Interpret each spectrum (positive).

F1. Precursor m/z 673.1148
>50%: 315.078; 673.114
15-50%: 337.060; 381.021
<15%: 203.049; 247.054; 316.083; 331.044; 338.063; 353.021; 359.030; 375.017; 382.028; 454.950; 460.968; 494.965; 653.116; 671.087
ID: The ion at 337.060 would be the monomer if this is a proton-bound dimer. Tentative formulas, best first: C27H29O18S+ (94% of fragment height). RT = 0.3 min

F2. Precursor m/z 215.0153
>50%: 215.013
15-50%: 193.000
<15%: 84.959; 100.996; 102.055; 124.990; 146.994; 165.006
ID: Best ion formula, uncertain: C6H8NaO7+. This scan alone may not settle the call. RT = 0.4 min

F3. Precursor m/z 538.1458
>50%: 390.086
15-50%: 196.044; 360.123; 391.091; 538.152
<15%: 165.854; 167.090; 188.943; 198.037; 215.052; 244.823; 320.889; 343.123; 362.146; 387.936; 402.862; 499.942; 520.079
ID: Likely COc1ccc2nc(S(=O)Cc3ncc(COC4OC(C(=O)O)C(O)C(O)C4O)c(OC)c3C)[nH]c2c1 or a close isomer (C23H27N3O10S, [M+H]+). Class: Benzimidazoles. Estimated probability 0.74. RT = 2.5 min.
Chance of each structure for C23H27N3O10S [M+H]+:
45% COc1ccc2nc(S(=O)Cc3ncc(COC4OC(C(=O)O)C(O)C(O)C4O)c(OC)c3C)[nH]c2c1
55% something else

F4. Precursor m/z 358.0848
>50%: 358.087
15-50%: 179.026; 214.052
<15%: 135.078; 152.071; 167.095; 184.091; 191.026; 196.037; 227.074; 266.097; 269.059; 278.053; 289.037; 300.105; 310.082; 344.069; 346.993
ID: Mass differences fit CH4S to 310.082. Best ion formula, uncertain: C17H16N3O4S+. This scan alone may not settle the call. Estimated probability 0.72. RT = 2.6 min.
Chance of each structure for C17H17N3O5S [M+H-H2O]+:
30% COc1ccc2nc(S(=O)Cc3ncc(C(=O)O)c(OC)c3C)[nH]c2c1
70% something else

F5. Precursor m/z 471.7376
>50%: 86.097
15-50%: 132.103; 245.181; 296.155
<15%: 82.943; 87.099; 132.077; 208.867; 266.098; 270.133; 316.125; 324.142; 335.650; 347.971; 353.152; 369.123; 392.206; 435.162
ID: Fragments with one fitting formula: 132.103 C6H14NO2+, 86.097 C5H12N+. RT = 2.7 min

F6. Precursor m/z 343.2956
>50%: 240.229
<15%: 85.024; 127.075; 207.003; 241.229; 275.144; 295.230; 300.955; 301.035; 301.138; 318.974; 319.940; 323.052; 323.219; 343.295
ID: Fragment formulas: 240.229 C15H30NO+, 127.075 C7H11O2+. Best ion formula, uncertain: C19H39N2O3+. Estimated probability 0.70. RT = 3.7 min

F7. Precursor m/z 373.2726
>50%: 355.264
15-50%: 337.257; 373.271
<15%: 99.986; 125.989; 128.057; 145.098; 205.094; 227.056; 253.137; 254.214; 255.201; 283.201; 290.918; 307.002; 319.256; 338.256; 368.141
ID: Best ion formula, uncertain: C24H37O3+. Estimated probability 0.74. RT = 3.7 min

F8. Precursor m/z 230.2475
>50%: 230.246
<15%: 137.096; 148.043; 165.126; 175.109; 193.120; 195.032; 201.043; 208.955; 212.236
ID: Mass differences fit H2O to 212.236. Best ion formula, uncertain: C14H32NO+. This scan alone may not settle the call. RT = 3.7 min

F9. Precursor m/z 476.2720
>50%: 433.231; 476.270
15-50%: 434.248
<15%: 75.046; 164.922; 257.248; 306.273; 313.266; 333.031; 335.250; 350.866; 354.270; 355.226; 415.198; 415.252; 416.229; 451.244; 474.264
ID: Mass differences fit C2H8NO4P to 335.250. Tentatively the lipid LPE 16:0 (C21H44NO7P, [M+Na]+). This scan alone may not settle the call. Estimated probability 0.64. RT = 4.3 min

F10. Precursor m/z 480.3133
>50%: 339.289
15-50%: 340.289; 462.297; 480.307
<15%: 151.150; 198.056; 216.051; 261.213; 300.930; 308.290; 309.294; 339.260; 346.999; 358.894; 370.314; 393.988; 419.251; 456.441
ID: Mass differences fit H2O to 462.297, C2H8NO4P to 339.289. Assigned ions: 462.297 C23H45NO6P+, 419.251 C21H40O6P+, 339.289 C21H39O3+, 308.290 C20H38NO+. Tentatively the lipid LPE 18:1 (C23H46NO7P, [M+H]+). Estimated probability 0.58. RT = 4.4 min

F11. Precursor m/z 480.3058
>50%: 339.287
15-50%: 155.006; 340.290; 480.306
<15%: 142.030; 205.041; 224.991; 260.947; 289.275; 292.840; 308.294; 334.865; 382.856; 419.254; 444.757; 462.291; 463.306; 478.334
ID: Mass differences fit H2O to 462.291, C2H8NO4P to 339.287. Probably LPE 18:1, C23H46NO7P, as [M+H]+. Estimated probability 0.74. RT = 4.4 min

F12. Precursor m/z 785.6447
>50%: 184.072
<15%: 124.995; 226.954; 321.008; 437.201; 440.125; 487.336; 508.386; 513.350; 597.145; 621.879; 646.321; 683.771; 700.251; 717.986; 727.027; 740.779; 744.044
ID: Tentatively the lipid SM 40:2;O2 (C45H89N2O6P, [M+H]+). This scan alone may not settle the call. Estimated probability 0.69. RT = 4.8 min

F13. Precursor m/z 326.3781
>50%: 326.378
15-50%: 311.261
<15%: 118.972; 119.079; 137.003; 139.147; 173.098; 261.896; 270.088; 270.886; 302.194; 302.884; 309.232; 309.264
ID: Best ion formula, uncertain: C22H48N+. This scan alone may not settle the call. RT = 4.9 min

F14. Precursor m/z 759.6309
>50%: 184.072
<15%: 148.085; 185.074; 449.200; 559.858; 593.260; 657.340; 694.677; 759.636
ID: Probably SM 38:1;O2, C43H87N2O6P, as [M+H]+. This scan alone may not settle the call. Estimated probability 0.87. RT = 4.9 min

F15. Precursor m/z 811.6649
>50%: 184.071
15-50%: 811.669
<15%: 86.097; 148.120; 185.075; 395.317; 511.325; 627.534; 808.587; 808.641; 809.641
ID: C47H92N2O6P+; most likely C47H91N2O6P as [M+H]+. No structure assigned. Class: Sphingolipids. Estimated probability 0.84. RT = 5.1 min

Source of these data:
Sample origin: Homo sapiens
Mass spectrometer: maXis
Preparation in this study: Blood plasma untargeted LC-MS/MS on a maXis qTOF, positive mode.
Material: blood plasma
Method: LC-MS/MS positive mode maXis
Clinical group: after antibiotics
Treatment: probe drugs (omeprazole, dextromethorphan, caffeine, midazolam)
Time: 120 min after dosing
Dataset: INN - Drug Metabolism Blood
